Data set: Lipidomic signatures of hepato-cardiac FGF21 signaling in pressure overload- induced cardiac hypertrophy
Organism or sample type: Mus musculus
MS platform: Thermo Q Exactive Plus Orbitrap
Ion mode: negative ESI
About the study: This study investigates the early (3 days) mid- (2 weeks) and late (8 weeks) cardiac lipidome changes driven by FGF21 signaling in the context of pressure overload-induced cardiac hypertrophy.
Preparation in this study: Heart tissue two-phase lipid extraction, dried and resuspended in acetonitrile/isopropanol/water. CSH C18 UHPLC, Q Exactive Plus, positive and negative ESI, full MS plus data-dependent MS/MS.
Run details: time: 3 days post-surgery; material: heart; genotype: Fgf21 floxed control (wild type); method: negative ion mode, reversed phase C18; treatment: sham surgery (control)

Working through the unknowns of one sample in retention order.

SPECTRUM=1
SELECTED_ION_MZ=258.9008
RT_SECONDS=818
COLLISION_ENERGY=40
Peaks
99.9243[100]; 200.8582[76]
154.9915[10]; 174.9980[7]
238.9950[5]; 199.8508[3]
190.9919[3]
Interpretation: Likely inorganic or metal-containing ion.

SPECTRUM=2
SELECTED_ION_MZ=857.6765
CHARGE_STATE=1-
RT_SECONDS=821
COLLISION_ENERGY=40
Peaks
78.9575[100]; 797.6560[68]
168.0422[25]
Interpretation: Composition C48H94N2O8P-; not identified further. Much of the strong signal is not assigned to this ion.

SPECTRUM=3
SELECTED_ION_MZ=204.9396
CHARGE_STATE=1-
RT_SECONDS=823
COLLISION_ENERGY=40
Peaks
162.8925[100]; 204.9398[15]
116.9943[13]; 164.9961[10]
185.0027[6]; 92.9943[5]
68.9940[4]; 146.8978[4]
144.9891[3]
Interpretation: Likely inorganic or metal-containing ion.

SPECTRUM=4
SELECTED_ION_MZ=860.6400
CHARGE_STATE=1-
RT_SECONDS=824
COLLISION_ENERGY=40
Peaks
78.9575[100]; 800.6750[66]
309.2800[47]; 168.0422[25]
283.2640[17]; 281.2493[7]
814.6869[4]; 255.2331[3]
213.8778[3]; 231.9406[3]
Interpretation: Composition C47H91NO10P-; not identified further. Much of the strong signal is not assigned to this ion.

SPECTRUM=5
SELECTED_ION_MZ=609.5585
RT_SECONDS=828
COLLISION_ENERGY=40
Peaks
563.5522[100] C36H71N2O2- (CH2O2 lost); 70.0663[87] C4H8N-
562.6734[59]; 209.9363[57]
164.0838[53] C10H12O2-•
Interpretation: Best ion formula, uncertain: C37H73N2O4-. Likely class: Fatty Acyls.

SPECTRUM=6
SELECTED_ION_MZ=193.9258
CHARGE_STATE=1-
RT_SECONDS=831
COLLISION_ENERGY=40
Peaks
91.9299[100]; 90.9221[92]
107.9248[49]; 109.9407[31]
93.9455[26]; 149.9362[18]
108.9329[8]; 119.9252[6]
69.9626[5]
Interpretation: Likely inorganic or metal-containing ion.

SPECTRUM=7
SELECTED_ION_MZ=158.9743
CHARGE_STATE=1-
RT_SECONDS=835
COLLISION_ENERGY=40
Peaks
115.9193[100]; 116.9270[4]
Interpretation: Likely inorganic or metal-containing ion.

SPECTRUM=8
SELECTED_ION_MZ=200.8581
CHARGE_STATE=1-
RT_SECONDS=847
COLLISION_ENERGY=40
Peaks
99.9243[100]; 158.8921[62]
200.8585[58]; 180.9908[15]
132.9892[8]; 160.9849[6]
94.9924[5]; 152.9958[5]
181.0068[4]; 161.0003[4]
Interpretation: Likely inorganic or metal-containing ion. The spectrum may be mixed.

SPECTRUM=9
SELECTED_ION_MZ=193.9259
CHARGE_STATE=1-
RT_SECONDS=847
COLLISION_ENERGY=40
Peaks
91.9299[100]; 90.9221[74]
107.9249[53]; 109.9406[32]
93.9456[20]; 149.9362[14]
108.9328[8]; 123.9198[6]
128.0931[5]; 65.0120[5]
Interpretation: Likely inorganic or metal-containing ion.

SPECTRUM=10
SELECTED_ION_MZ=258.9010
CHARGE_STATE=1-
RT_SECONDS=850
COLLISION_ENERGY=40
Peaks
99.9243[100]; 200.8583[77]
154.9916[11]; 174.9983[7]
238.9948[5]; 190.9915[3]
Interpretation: Likely inorganic or metal-containing ion.

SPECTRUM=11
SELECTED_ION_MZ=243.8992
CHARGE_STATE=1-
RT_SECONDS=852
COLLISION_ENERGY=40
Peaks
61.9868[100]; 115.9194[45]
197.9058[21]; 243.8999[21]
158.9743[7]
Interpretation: Likely inorganic or metal-containing ion. A better scan would help confirm this.

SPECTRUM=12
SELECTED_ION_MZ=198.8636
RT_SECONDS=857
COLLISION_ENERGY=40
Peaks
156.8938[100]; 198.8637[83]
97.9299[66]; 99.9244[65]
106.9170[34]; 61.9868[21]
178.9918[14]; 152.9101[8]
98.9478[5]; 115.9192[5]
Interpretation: Likely inorganic or metal-containing ion. The spectrum may be mixed.

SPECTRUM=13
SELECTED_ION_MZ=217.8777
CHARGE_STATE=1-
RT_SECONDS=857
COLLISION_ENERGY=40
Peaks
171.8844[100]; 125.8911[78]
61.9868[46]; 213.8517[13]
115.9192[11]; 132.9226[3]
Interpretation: Likely inorganic or metal-containing ion.

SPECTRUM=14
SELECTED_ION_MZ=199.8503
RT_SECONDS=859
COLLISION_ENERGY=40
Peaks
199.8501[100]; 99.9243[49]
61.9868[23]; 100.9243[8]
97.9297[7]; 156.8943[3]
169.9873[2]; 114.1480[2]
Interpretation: Likely inorganic or metal-containing ion.

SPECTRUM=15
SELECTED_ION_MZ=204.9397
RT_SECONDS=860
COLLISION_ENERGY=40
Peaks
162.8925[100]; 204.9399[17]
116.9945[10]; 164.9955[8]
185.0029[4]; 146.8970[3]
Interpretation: Likely inorganic or metal-containing ion.

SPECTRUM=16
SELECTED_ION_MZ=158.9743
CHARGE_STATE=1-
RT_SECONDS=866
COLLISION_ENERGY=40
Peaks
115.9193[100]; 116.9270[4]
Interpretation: Likely inorganic or metal-containing ion.

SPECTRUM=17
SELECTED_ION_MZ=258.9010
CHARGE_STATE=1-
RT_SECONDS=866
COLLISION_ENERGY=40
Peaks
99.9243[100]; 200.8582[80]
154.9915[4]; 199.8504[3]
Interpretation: Likely inorganic or metal-containing ion.

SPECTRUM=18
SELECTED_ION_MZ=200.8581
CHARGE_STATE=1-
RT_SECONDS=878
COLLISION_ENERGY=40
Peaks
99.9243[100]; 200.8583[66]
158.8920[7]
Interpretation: Likely inorganic or metal-containing ion.

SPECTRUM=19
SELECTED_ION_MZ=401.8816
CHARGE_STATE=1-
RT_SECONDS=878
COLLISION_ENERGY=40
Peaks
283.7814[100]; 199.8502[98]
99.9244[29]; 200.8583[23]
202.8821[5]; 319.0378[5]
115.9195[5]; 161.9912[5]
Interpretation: Likely inorganic or metal-containing ion.

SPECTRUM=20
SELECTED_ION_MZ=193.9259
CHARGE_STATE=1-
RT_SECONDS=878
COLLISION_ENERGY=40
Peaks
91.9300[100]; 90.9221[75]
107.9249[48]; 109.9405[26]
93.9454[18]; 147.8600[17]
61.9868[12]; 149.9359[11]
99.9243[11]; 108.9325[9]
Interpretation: Likely inorganic or metal-containing ion.

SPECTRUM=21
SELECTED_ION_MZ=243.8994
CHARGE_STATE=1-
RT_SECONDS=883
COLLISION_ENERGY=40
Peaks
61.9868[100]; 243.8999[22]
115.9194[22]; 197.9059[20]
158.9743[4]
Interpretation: Likely inorganic or metal-containing ion. A better scan would help confirm this.

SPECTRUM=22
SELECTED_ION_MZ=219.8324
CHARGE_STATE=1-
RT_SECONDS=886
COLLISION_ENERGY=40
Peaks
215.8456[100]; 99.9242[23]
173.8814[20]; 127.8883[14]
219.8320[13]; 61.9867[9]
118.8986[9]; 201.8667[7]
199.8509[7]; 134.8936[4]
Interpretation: Likely inorganic or metal-containing ion.

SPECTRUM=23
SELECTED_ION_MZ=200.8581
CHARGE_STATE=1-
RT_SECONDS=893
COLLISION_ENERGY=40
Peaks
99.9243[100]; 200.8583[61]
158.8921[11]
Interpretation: Likely inorganic or metal-containing ion.

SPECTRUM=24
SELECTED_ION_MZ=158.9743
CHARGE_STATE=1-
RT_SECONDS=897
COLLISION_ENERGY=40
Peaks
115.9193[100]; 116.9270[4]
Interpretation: Likely inorganic or metal-containing ion.

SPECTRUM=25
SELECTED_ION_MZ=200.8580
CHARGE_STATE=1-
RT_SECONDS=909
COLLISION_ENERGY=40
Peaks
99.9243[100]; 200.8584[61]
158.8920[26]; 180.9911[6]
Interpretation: Likely inorganic or metal-containing ion.

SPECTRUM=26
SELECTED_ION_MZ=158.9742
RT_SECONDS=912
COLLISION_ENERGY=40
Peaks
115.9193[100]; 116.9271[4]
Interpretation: Likely inorganic or metal-containing ion.

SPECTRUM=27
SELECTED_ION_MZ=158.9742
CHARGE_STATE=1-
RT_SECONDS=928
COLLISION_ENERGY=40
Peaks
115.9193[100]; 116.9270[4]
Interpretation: Likely inorganic or metal-containing ion.

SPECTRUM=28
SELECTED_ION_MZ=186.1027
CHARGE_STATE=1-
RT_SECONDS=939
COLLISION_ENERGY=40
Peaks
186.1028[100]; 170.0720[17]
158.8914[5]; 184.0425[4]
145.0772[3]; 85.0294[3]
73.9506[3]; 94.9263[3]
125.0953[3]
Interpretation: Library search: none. No confident formula.

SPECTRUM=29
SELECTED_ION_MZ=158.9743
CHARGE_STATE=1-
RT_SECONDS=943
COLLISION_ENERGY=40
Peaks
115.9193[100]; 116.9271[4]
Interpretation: Likely inorganic or metal-containing ion.

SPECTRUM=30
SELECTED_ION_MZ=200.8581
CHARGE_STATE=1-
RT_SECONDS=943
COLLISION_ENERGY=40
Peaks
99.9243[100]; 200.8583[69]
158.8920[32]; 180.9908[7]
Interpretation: Likely inorganic or metal-containing ion.
